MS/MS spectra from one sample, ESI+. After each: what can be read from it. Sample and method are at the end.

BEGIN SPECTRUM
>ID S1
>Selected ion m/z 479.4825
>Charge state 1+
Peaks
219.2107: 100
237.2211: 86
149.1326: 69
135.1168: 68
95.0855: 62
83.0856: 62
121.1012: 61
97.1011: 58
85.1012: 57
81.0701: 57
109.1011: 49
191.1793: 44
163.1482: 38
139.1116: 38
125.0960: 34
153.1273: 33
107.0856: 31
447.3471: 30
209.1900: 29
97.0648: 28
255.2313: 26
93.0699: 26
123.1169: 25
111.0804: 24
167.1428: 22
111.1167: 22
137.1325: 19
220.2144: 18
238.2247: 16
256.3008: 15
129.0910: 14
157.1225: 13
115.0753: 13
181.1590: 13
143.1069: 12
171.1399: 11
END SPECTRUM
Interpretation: C32H63O2+; most likely C32H62O2 as [M+H]+. No structure assigned. Class: Fatty Acyls. (p = 0.80). Retention 562 s.
Ranked candidates for C32H62O2 [M+H]+: 0.30 1-O-hexadecyl (9Z)-hexadecenoate, CCCCCCC=CCCCCCCCC(=O)OCCCCCCCCCCCCCCCC | 0.05 13-methylpentadecyl (Z)-hexadec-9-enoate, CCCCCCC=CCCCCCCCC(=O)OCCCCCCCCCCCCC(C)CC | 0.65 other
Peak formulas, by exact mass: 255.2313 C16H31O2+ | 237.2211 C16H29O+ | 219.2107 C16H27+ | 209.1900 C14H25O+ | 191.1793 C14H23+ | 181.1590 C12H21O+ | 167.1428 C11H19O+ | 163.1482 C12H19+ | 157.1225 C9H17O2+ | 153.1273 C10H17O+ | 149.1326 C11H17+ | 143.1069 C8H15O2+ | 139.1116 C9H15O+ | 137.1325 C10H17+ | 129.0910 C7H13O2+ | 125.0960 C8H13O+ | 115.0753 C6H11O2+ | 111.1167 C8H15+ | 111.0804 C7H11O+ | 109.1011 C8H13+ | 107.0856 C8H11+ | 97.1011 C7H13+ | 97.0648 C6H9O+ | 95.0855 C7H11+ | 93.0699 C7H9+ | 85.1012 C6H13+ | 83.0856 C6H11+ | 81.0701 C6H9+

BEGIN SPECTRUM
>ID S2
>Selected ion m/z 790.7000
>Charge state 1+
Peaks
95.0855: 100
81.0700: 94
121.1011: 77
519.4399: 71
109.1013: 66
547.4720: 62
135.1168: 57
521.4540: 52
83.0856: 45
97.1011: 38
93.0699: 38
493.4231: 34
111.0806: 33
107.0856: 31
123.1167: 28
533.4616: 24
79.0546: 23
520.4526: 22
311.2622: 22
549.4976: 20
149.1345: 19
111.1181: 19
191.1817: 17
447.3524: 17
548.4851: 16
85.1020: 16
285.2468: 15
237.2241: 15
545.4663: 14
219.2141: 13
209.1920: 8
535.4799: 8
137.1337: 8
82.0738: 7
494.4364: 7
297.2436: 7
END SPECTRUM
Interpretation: Small ions: 111.0806 C7H11O+, 109.1013 C8H13+, 107.0856 C8H11+, 97.1011 C7H13+, 95.0855 C7H11+, 93.0699 C7H9+, 85.1020 C6H13+, 83.0856 C6H11+, 81.0700 C6H9+, 79.0546 C6H7+. Formula: undetermined. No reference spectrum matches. Retention 563 s.

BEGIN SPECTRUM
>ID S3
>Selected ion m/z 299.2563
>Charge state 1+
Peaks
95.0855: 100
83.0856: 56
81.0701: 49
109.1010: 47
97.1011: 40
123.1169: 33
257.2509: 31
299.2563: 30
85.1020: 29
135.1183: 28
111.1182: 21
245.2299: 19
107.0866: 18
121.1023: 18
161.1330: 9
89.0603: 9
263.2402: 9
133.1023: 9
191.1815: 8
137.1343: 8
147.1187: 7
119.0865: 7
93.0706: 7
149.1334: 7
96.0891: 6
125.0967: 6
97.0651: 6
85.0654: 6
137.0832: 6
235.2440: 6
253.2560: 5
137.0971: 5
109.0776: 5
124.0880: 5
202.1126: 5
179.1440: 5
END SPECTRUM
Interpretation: Tentative composition C18H35O3+. (p = 0.78). Retention 564 s.
Peak formulas, by exact mass: 299.2563 precursor | 161.1330 C12H17+ | 149.1334 C11H17+ | 137.0971 C9H13O+ | 133.1023 C10H13+ | 125.0967 C8H13O+ | 119.0865 C9H11+ | 109.1010 C8H13+ | 97.1011 C7H13+ | 97.0651 C6H9O+ | 95.0855 C7H11+ | 93.0706 C7H9+ | 85.1020 C6H13+ | 85.0654 C5H9O+ | 83.0856 C6H11+ | 81.0701 C6H9+

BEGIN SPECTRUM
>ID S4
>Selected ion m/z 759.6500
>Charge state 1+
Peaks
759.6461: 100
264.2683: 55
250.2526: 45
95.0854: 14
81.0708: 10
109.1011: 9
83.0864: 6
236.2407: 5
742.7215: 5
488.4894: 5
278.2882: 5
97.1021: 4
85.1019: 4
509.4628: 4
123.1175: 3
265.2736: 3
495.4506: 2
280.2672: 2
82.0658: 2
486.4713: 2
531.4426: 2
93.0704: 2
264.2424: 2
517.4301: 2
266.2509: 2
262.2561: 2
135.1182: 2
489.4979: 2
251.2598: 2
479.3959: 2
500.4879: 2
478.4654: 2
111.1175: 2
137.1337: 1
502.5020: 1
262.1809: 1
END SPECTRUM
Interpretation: Tentative composition C46H88NaO6+. This scan alone may not settle the call. Retention 565 s.

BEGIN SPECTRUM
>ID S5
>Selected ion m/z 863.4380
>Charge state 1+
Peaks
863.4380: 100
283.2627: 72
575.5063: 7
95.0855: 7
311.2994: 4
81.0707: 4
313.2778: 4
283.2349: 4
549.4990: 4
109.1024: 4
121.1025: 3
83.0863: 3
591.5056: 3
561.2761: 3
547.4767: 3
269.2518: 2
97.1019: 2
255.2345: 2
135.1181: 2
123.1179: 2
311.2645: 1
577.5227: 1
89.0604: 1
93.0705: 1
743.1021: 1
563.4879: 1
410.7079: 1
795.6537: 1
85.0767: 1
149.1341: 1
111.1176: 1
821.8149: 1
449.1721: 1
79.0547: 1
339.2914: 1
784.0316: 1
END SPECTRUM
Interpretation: Tentative composition C43H68NaO16+. This scan alone may not settle the call. (p = 0.77). Retention 565 s.
Peak formulas, by exact mass: 863.4380 precursor | 561.2761 C23H45O15+ | 283.2627 C18H35O2+ | 95.0855 C7H11+ | 83.0863 C6H11+ | 81.0707 C6H9+

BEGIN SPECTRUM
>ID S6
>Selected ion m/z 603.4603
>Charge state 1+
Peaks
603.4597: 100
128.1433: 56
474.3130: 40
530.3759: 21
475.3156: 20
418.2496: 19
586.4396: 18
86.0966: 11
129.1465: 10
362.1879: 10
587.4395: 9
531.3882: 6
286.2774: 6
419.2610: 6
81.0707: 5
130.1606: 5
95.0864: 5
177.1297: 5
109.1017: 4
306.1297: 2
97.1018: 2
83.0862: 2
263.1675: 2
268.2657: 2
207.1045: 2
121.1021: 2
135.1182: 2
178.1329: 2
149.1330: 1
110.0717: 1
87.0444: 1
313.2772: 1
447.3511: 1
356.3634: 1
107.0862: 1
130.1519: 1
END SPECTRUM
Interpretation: Small ions: 128.1433 C8H18N+, 109.1017 C8H13+, 95.0864 C7H11+, 86.0966 C5H12N+, 81.0707 C6H9+. Formula: undetermined. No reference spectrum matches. Retention 569 s.

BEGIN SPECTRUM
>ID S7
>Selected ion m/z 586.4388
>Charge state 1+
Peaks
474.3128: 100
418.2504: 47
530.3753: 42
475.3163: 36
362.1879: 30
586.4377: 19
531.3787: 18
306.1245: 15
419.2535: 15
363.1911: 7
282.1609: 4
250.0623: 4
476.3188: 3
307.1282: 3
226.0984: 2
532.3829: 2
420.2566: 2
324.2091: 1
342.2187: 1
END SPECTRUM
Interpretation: C36H61NO3P+; most likely C36H60NO3P as [M+H]+. No structure assigned. Class: Benzene and substituted derivatives. (p = 0.83). Retention 569 s.
Ranked candidates for C36H60NO3P [M+H]+: 0.11 CCCCN(CCCC)P(=O)(Oc1ccc(C(C)(C)C)cc1C(C)(C)C)Oc1ccc(C(C)(C)C)cc1C(C)(C)C (in silico) | 0.03 CC(C)(C)c1cc(C(C)(C)C)c(OP(N)(=O)Oc2c(C(C)(C)C)cc(C(C)(C)C)cc2C(C)(C)C)c(C(C)(C)C)c1 (in silico) | 0.86 other
Peak formulas, by exact mass: 586.4377 precursor | 530.3753 C32H53NO3P+ (C4H8 lost) | 474.3128 C28H45NO3P+ | 418.2504 C24H37NO3P+ | 362.1879 C20H29NO3P+ | 306.1245 C16H21NO3P+

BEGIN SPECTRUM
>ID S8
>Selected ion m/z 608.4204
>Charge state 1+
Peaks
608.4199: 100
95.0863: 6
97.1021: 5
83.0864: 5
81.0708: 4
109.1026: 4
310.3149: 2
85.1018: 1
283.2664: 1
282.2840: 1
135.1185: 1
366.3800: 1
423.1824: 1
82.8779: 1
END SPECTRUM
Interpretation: C36H60NNaO3P+; most likely C36H60NO3P as [M+Na]+. No structure assigned. Class: Benzene and substituted derivatives. Another ion of the same compound would help confirm this. (p = 0.77). Retention 570 s.
Peak formulas, by exact mass: 608.4199 precursor | 97.1021 C7H13+ | 95.0863 C7H11+ | 85.1018 C6H13+ | 83.0864 C6H11+ | 81.0708 C6H9+

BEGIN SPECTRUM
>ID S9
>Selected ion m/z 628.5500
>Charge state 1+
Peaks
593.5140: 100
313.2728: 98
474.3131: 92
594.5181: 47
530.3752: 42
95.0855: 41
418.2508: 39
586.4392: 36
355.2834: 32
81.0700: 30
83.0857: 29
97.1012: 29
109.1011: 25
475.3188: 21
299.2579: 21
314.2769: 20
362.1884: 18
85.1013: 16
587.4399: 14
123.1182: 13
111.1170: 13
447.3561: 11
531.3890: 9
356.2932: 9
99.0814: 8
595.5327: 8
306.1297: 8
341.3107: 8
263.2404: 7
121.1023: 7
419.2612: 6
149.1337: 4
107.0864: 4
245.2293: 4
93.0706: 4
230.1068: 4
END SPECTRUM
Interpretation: Tentative composition C37H74NO6+. Retention 572 s.
Peak formulas, by exact mass: 593.5140 C37H69O5+ (H2O + NH3 lost) | 355.2834 C21H39O4+ | 313.2728 C19H37O3+ | 299.2579 C18H35O3+ | 111.1170 C8H15+ | 109.1011 C8H13+ | 99.0814 C6H11O+ | 97.1012 C7H13+ | 95.0855 C7H11+ | 85.1013 C6H13+ | 83.0857 C6H11+ | 81.0700 C6H9+

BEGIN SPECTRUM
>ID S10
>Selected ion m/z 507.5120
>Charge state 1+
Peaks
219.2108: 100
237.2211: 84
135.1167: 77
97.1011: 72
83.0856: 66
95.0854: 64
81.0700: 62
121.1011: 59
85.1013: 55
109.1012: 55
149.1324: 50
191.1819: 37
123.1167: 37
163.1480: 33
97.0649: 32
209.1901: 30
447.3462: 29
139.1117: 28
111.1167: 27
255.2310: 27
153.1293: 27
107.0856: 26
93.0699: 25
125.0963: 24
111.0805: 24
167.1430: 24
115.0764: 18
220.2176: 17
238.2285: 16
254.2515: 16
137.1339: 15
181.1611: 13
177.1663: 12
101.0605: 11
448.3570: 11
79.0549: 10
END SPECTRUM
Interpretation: C34H67O2+; most likely C34H66O2 as [M+H]+. No structure assigned. (p = 0.74). Retention 574 s.
Ranked candidates for C34H66O2 [M+H]+: 0.13 CCCCCCCCC=CCCCCCC(=O)OCCCCCCCCCCCCCCCCCC (in silico) | 0.87 other
Peak formulas, by exact mass: 255.2310 C16H31O2+ | 237.2211 C16H29O+ | 219.2108 C16H27+ | 209.1901 C14H25O+ | 167.1430 C11H19O+ | 163.1480 C12H19+ | 149.1324 C11H17+ | 139.1117 C9H15O+ | 125.0963 C8H13O+ | 115.0764 C6H11O2+ | 111.1167 C8H15+ | 111.0805 C7H11O+ | 109.1012 C8H13+ | 107.0856 C8H11+ | 101.0605 C5H9O2+ | 97.1011 C7H13+ | 97.0649 C6H9O+ | 95.0854 C7H11+ | 93.0699 C7H9+ | 85.1013 C6H13+ | 83.0856 C6H11+ | 81.0700 C6H9+ | 79.0549 C6H7+

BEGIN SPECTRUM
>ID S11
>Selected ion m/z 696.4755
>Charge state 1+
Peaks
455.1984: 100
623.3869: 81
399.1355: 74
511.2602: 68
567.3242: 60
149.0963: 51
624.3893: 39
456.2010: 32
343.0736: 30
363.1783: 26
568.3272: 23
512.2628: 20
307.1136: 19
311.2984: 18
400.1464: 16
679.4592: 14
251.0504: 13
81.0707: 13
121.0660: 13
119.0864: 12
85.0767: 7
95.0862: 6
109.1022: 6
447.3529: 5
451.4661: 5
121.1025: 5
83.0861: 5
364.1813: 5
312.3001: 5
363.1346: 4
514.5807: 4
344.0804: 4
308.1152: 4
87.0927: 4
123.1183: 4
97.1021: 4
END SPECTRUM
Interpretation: Small ions: 149.0963 C10H13O+, 119.0864 C9H11+, 95.0862 C7H11+, 85.0767 C4H9N2+, 81.0707 C6H9+. Formula: undetermined. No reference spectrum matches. Retention 574 s.

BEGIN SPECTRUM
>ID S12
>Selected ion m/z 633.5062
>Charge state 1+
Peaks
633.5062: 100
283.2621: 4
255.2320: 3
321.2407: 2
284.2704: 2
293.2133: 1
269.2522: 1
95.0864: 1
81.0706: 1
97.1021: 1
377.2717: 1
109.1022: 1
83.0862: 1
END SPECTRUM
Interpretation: Tentative composition C37H70NaO6+. (p = 0.53). Retention 577 s.
Peak formulas, by exact mass: 633.5062 precursor | 321.2407 C18H34NaO3+ | 283.2621 C18H35O2+ | 255.2320 C16H31O2+ | 109.1022 C8H13+ | 97.1021 C7H13+ | 95.0864 C7H11+ | 83.0862 C6H11+ | 81.0706 C6H9+

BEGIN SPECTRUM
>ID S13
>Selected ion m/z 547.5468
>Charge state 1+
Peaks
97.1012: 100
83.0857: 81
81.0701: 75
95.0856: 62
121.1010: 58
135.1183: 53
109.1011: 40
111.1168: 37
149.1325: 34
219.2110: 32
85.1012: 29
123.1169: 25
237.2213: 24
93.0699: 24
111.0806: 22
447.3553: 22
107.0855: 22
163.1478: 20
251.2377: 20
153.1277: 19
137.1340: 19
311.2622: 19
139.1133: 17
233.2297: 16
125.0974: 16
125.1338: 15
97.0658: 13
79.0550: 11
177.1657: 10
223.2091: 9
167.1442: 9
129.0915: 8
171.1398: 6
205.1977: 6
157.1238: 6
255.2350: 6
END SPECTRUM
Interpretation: Small ions: 163.1478 C12H19+, 153.1277 C10H17O+, 149.1325 C11H17+, 129.0915 C7H13O2+, 111.1168 C8H15+, 111.0806 C7H11O+, 109.1011 C8H13+, 107.0855 C8H11+, 97.1012 C7H13+, 97.0658 C6H9O+, 95.0856 C7H11+, 93.0699 C7H9+, 85.1012 C6H13+, 83.0857 C6H11+, 81.0701 C6H9+, 79.0550 C6H7+. Candidate ion formulas, none certain: C37H71O2+ (score 0.48, explains 90%). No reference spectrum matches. Retention 578 s.

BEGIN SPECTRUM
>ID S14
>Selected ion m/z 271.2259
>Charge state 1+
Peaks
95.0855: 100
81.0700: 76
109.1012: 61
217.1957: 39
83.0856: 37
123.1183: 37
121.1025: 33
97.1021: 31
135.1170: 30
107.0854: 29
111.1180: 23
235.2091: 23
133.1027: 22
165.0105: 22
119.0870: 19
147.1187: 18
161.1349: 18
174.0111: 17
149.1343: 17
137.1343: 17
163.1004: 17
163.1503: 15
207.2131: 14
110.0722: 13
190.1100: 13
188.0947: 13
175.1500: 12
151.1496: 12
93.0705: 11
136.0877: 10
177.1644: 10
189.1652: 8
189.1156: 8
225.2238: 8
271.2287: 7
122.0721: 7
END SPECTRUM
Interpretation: Small ions: 109.1012 C8H13+, 95.0855 C7H11+, 83.0856 C6H11+, 81.0700 C6H9+. Candidate ion formulas, none certain: C16H31O3+ (score 0.46, explains 45%). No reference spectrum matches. Retention 579 s.

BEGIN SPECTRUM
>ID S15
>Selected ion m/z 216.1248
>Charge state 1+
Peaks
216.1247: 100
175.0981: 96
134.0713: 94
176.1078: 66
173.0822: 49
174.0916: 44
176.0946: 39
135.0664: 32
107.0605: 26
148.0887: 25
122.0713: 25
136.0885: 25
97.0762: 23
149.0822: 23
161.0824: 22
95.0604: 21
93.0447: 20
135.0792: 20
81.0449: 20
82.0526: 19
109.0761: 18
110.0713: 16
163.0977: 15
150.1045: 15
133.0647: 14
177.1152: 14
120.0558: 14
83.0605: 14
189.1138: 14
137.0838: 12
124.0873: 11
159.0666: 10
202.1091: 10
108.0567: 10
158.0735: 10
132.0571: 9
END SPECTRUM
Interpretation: Tentative composition C11H14N5+. The call may need more than this one scan. (p = 0.79). Retention 580 s.
Peak formulas, by exact mass: 216.1247 precursor | 202.1091 C10H12N5+ (CH2 lost) | 189.1138 C10H13N4+ (HCN lost) | 175.0981 C9H11N4+ (C2H3N lost) | 173.0822 C9H9N4+ (C2H5N lost) | 163.0977 C8H11N4+ (C3H3N lost) | 161.0824 C8H9N4+ (C3H5N lost) | 159.0666 C8H7N4+ (C3H7N lost) | 149.0822 C7H9N4+ (C4H5N lost) | 135.0792 C7H9N3+• | 135.0664 C6H7N4+ (C5H7N lost) | 134.0713 C7H8N3+ (C4H6N2 lost) | 124.0873 C6H10N3+ (C5H4N2 lost) | 122.0713 C6H8N3+ (C5H6N2 lost) | 120.0558 C6H6N3+ (C5H8N2 lost) | 110.0713 C5H8N3+ | 109.0761 C6H9N2+ | 107.0605 C6H7N2+ | 97.0762 C5H9N2+ | 95.0604 C5H7N2+ | 93.0447 C5H5N2+ | 83.0605 C4H7N2+ | 81.0449 C4H5N2+

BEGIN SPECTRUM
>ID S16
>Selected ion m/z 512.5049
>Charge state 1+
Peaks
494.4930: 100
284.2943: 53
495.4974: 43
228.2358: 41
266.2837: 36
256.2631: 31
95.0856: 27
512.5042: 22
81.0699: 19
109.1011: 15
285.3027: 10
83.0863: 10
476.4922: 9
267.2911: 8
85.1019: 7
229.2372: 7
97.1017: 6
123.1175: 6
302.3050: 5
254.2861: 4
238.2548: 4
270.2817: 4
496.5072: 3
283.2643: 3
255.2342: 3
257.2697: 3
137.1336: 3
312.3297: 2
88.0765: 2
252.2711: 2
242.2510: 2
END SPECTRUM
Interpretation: A weak lead: Cer 32:0;O2, C32H65NO3, [M+H]+. (p = 0.63). Retention 582 s.
Peak formulas, by exact mass: 512.5042 precursor | 494.4930 C32H64NO2+ (H2O lost) | 302.3050 C18H40NO2+ | 284.2943 C18H38NO+ | 266.2837 C18H36N+ | 256.2631 C16H34NO+ | 109.1011 C8H13+ | 97.1017 C7H13+ | 95.0856 C7H11+ | 85.1019 C6H13+ | 83.0863 C6H11+ | 81.0699 C6H9+

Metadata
Listed for the study as a whole: Homo sapiens, Propionibacterium acnes
Acquired on: Q Exactive
Preparation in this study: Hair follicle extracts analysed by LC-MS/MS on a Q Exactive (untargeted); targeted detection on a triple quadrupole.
Material: hair follicle extract
Study: hair follicles propimycin detection
